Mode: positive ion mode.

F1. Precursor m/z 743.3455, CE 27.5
365.1559   7 [C17H26NaO7+] | 383.1668   100 [C17H28NaO8+] | 384.1692   5
-> Best ion formula, uncertain: C34H56NaO16+.

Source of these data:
Species named by the depositors: Zea mays
Acquired on: Q Exactive
Study: Reference metabolome of Zea mays, several tissues, redundant spectra removed
